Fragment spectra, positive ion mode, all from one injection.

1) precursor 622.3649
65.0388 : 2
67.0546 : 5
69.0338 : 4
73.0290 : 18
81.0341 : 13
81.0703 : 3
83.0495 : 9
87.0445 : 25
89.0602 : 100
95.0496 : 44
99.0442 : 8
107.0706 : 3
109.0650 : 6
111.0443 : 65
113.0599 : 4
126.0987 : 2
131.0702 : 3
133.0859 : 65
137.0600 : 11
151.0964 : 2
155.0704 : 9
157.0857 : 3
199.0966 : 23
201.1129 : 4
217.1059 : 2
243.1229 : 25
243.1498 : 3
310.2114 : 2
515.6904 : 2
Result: By mass alone: 155.0704 C8H11O3+, 137.0600 C8H9O2+, 133.0859 C6H13O3+, 111.0443 C6H7O2+, 109.0650 C7H9O+, 99.0442 C5H7O2+, 95.0496 C6H7O+, 89.0602 C4H9O2+, 87.0445 C4H7O2+, 83.0495 C5H7O+, 81.0341 C5H5O+, 73.0290 C3H5O2+, 67.0546 C5H7+. Commonly read as 133.0859 (polyethylene glycol unit), 89.0602 (polyethylene glycol unit), though other structures fit. Candidate ion formulas, none certain: C26H56NO15+ 0.26. Retention 3.1 min.

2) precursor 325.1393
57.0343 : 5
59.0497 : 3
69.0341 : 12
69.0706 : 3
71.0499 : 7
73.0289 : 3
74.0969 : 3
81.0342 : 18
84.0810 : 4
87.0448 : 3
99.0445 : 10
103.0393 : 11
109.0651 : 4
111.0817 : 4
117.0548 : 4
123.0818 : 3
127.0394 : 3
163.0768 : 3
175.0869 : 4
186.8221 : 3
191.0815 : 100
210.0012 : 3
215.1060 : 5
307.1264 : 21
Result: Likely Quinoxalinedione + 2Methyl +, Cc1cc2[nH]c(=O)c(=O)n(CC(O)C(O)C(O)CO)c2cc1C (C15H20N2O6, [M+H]+). Class: Diazanaphthalenes. Retention 3.1 min.
Peaks: 57.0343: C3H5O+ | 69.0341: C4H5O+ | 71.0499: C4H7O+ | 81.0342: C5H5O+ | 99.0445: C5H7O2+ | 103.0393: C4H7O3+ | 175.0869: C10H11N2O+ | 191.0815: C10H11N2O2+ (*n1c(=O)c(=O)[nH]c2cc(C)c(C)cc21)
Candidates for C15H20N2O6 [M+H]+, with the chance of each: Quinoxalinedione + 2Methyl +, Cc1cc2[nH]c(=O)c(=O)n(CC(O)C(O)C(O)CO)c2cc1C: 0.81 | something else: 0.19

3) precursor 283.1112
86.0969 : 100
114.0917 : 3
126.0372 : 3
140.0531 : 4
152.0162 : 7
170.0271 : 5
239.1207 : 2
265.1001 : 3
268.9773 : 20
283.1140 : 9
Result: Ion C13H19N2O3S+, likely [M+H]+ of C13H18N2O3S; structure open. Retention 3.1 min.
Peaks: 86.0969: C5H12N+ | 140.0531: C7H10NS+ | 152.0162: C7H6NOS+ | 170.0271: C7H8NO2S+ | 283.1140: precursor

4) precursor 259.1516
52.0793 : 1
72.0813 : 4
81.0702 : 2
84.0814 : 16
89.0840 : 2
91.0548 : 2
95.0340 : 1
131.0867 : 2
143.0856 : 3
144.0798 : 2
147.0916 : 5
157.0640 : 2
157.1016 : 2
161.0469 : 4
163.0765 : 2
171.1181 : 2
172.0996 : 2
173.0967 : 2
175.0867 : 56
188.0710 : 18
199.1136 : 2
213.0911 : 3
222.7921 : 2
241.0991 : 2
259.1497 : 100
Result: By mass alone: 147.0916 C9H11N2+, 84.0814 C5H10N+, 72.0813 C4H10N+. Commonly read as 84.0814 (lysine or pipecolate immonium), though other structures fit. Retention 3.1 min.

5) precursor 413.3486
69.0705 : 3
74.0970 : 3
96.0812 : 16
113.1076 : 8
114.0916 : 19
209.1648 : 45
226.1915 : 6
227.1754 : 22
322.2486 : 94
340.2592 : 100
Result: Candidate ion formulas, none certain: C22H45N4O3+ 0.64. If right, neutral C22H44N4O3, [M+H]+. If C22H45N4O3+: assigned ions: 340.2592 C18H34N3O3+, 227.1754 C12H23N2O2+, 226.1915 C12H24N3O+, 209.1648 C12H21N2O+, 114.0916 C6H12NO+, 113.1076 C6H13N2+, 96.0812 C6H10N+. Retention 3.0 min.

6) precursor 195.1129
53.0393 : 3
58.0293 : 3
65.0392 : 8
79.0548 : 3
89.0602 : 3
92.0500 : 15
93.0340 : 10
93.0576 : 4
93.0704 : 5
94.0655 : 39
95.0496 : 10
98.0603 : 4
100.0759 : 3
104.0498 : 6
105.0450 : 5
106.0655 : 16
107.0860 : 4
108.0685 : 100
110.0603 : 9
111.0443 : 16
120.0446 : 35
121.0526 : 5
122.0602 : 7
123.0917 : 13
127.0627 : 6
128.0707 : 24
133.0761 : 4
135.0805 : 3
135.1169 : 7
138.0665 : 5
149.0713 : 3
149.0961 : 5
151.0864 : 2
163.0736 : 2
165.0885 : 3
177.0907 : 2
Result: Ion C10H15N2O2+, likely [M+H]+ of C10H14N2O2; structure open. Retention 3.0 min.
Peaks: 65.0392: C5H5+ | 92.0500: C6H6N+ | 93.0340: C6H5O+ | 93.0704: C7H9+ | 94.0655: C6H8N+ | 95.0496: C6H7O+ | 104.0498: C7H6N+ | 105.0450: C6H5N2+ | 106.0655: C7H8N+ | 107.0860: C8H11+ | 108.0685: C6H8N2+• | 110.0603: C6H8NO+ | 111.0443: C6H7O2+ | 120.0446: C7H6NO+ | 122.0602: C7H8NO+ | 123.0917: C7H11N2+ | 128.0707: C6H10NO2+ | 133.0761: C8H9N2+

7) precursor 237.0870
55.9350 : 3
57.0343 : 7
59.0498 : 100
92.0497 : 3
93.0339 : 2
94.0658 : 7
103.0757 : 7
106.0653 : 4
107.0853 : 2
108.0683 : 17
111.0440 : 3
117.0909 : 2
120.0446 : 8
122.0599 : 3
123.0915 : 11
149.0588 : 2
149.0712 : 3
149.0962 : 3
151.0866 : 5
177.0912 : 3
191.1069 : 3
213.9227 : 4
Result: Ion C11H13N2O4+, likely [M+H]+ of C11H12N2O4; structure open. Retention 3.1 min.
Peaks: 57.0343: C3H5O+ | 59.0498: C3H7O+ | 94.0658: C6H8N+ | 106.0653: C7H8N+ | 108.0683: C6H8N2+• | 120.0446: C7H6NO+ | 123.0915: C7H11N2+ | 151.0866: C8H11N2O+

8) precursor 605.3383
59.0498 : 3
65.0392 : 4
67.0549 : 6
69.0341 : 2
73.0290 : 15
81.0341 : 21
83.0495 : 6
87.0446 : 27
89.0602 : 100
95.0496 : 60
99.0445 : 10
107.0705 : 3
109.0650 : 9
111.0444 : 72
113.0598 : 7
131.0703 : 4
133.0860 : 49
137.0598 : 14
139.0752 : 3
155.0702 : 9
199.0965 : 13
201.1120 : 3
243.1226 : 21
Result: Candidate ion formulas, none certain: C26H53O15+ 0.89. If right, neutral C26H52O15, [M+H]+. If C26H53O15+: fragment formulas: 243.1226 C12H19O5+, 199.0965 C10H15O4+, 155.0702 C8H11O3+, 137.0598 C8H9O2+, 133.0860 C6H13O3+, 131.0703 C6H11O3+, 113.0598 C6H9O2+, 111.0444 C6H7O2+, 109.0650 C7H9O+, 99.0445 C5H7O2+, 95.0496 C6H7O+, 89.0602 C4H9O2+, 87.0446 C4H7O2+, 83.0495 C5H7O+, 81.0341 C5H5O+, 73.0290 C3H5O2+, 67.0549 C5H7+. Retention 3.2 min.

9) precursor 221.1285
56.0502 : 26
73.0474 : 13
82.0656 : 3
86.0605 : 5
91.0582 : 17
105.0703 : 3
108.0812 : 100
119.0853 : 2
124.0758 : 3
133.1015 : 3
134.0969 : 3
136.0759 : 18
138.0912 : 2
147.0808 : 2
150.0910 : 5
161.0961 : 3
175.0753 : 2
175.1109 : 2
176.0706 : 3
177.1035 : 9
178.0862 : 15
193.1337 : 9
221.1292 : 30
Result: Ion C12H17N2O2+, likely [M+H]+ of C12H16N2O2; structure open. Retention 3.1 min.
Peaks: 56.0502: C3H6N+ | 86.0605: C4H8NO+ | 108.0812: C7H10N+ | 136.0759: C8H10NO+ | 150.0910: C9H12NO+ | 177.1035: C10H13N2O+ | 178.0862: C10H12NO2+ | 193.1337: C11H17N2O+ | 221.1292: precursor

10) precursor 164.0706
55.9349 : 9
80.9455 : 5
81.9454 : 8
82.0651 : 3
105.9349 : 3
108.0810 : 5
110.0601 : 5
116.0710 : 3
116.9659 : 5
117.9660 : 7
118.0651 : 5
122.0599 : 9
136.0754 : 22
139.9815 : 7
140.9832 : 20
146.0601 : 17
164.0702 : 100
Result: Composition C9H10NO2+; not identified further. Retention 3.1 min.

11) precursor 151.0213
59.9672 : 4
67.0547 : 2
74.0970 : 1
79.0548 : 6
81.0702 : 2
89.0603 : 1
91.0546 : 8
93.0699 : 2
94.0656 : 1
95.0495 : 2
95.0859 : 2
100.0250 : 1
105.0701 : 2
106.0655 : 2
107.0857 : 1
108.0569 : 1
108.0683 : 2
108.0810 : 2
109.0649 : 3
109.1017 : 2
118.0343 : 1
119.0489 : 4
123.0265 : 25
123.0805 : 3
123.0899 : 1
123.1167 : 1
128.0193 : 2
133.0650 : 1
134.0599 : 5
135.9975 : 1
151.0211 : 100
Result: Tentative composition C8H7OS+. Retention 3.2 min.
Peaks: 79.0548: C6H7+ | 91.0546: C7H7+ | 119.0489: C8H7O+ | 123.0265: C7H7S+ | 151.0211: precursor
Candidates for C8H8O2S [M+H-H2O]+, with the chance of each: 2-methylsulfanylbenzoic acid, CSc1ccccc1C(=O)O: 0.32 | something else: 0.68

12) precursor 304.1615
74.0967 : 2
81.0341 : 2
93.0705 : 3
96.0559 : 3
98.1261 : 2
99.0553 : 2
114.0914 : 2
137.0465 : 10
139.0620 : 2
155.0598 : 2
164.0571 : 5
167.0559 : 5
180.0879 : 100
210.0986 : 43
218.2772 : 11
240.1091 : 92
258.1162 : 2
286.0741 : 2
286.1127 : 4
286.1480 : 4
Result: Not annotated. Retention 3.1 min.

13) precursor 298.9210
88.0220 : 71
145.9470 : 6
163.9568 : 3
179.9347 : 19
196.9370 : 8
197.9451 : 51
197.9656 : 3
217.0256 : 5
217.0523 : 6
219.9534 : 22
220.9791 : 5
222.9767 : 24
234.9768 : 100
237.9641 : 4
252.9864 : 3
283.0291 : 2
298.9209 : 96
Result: Likely inorganic or metal-containing ion. Retention 3.1 min.

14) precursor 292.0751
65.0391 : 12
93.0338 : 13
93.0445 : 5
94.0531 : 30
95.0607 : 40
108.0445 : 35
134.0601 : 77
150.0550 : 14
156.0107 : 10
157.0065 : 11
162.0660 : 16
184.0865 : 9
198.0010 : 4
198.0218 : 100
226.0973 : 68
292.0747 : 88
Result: Likely CC(=O)Nc1ccc(S(=O)(=O)Nc2ccccn2)cc1 (C13H13N3O3S, [M+H]+). Retention 3.2 min.
Peaks: 65.0391: C5H5+ | 93.0338: C6H5O+ | 93.0445: C5H5N2+ (*Nc1ccccn1) | 94.0531: C5H6N2+• | 95.0607: C5H7N2+ (*Nc1ccccn1) | 108.0445: C6H6NO+ | 134.0601: C8H8NO+ (*c1ccc(NC(C)=O)cc1) | 150.0550: C8H8NO2+ | 156.0107: C6H6NO2S+ | 157.0065: C5H5N2O2S+ (*S(=O)(=O)Nc1ccccn1) | 162.0660: C8H8N3O+ | 184.0865: C11H10N3+ | 198.0218: C8H8NO3S+ (*S(=O)(=O)c1ccc(NC(C)=O)cc1) | 226.0973: C13H12N3O+ | 292.0747: precursor
Candidates for C13H13N3O3S [M+H]+, with the chance of each: CC(=O)Nc1ccc(S(=O)(=O)Nc2ccccn2)cc1: 0.82 | something else: 0.18

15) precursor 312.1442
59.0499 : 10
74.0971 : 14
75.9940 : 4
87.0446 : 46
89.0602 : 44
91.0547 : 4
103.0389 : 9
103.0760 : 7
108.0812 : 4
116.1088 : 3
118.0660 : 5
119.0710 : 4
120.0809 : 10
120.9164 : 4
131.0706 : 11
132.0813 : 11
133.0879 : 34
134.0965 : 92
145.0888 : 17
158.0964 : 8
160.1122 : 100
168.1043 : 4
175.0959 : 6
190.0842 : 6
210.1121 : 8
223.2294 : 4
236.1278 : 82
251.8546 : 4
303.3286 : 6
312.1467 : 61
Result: Losses from the precursor: C6H12O6 to 132.0813. Candidate ion formulas, none certain: C15H22NO6+ 0.80. If C15H22NO6+: assigned ions: 236.1278 C13H18NO3+, 210.1121 C11H16NO3+, 175.0959 C8H15O4+, 160.1122 C11H14N+, 158.0964 C11H12N+, 134.0965 C9H12N+, 132.0813 C9H10N+, 131.0706 C6H11O3+, 120.0809 C8H10N+, 118.0660 C8H8N+, 108.0812 C7H10N+, 103.0760 C5H11O2+, 103.0389 C4H7O3+, 91.0547 C7H7+, 89.0602 C4H9O2+, 87.0446 C4H7O2+, 74.0971 C4H12N+, 59.0499 C3H7O+. Retention 3.1 min.

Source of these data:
Source given for the study: environmental samples
Instrument: Q Exactive HF
Preparation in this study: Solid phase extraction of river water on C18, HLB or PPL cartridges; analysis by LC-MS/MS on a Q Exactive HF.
Material: river water dissolved organic matter
Extract: HLB solid phase extraction
Project: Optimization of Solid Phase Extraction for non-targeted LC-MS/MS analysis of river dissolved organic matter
